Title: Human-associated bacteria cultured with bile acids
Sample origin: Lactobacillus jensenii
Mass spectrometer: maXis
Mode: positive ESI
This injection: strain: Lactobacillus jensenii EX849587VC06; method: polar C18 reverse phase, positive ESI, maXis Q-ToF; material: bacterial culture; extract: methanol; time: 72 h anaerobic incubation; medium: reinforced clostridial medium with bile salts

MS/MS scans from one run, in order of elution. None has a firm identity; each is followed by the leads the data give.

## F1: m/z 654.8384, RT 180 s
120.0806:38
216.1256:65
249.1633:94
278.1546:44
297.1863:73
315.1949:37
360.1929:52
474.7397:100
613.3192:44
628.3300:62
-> By mass alone: 120.0806 C8H10N+. Often a marker: 120.0806 (phenylalanine immonium); isomers are possible. No confident formula. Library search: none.

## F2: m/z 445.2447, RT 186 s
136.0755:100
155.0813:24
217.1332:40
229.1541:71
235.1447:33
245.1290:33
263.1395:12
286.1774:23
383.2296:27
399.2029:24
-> Mass differences fit C2H6O to 399.2029. Ranked ion formulas (unconfirmed): C23H33N4O5+ (90% of fragment height). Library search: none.

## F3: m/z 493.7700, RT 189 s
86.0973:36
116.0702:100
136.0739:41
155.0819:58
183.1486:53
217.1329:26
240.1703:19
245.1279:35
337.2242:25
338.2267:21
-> By mass alone: 116.0702 C5H10NO2+, 86.0973 C5H12N+. Often a marker: 86.0973 (leucine or isoleucine immonium); isomers are possible. No confident formula. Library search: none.

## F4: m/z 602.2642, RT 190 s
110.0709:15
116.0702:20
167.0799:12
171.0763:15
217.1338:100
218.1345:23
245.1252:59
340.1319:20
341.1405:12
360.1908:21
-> Ion C29H40N5O7S+, likely [M+H]+ of C29H39N5O7S; structure open. A better scan would help confirm this. Confidence 0.86.
Structure candidates for C29H39N5O7S [M+H]+, most likely first: 18% CSCCC(NC(=O)C1CCC(=O)N1)C(=O)N1CCCC1C(=O)NC(Cc1ccccc1)C(=O)N1CCCC1C(=O)O (in silico) | 82% none of these

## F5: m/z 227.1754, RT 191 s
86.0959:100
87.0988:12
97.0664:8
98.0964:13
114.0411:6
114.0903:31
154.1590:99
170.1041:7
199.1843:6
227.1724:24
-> Ion C12H23N2O2+, likely [M+H]+ of C12H22N2O2; structure open. Class: Carboxylic acids and derivatives. A better scan would help confirm this. Confidence 0.73.
Structure candidates, most likely first: 6% Cyclo(L-leucyl-leucyl), CC(C)CC1NC(=O)C(CC(C)C)NC1=O as [M+H]+ | 5% Leucylleucine, CC(C)CC(N)C(=O)NC(CC(C)C)C(=O)O as [M+H-H2O]+ | 89% none of these

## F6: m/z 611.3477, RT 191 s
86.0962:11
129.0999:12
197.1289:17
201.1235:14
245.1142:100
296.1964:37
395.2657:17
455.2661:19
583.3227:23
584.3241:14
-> By mass alone: 86.0962 C5H12N+. No confident formula. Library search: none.

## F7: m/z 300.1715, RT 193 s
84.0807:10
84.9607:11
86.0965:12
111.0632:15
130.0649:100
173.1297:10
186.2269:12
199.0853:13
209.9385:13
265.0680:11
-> Main product ions: 130.0649 C9H8N+, 86.0965 C5H12N+, 84.0807 C5H10N+. Tentative composition C17H22N3O2+. Confidence 0.53.

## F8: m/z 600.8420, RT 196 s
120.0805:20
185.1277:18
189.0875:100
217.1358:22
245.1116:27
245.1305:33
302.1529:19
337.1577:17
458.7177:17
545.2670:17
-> By mass alone: 120.0805 C8H10N+. Often a marker: 120.0805 (phenylalanine immonium); isomers are possible. No confident formula. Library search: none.
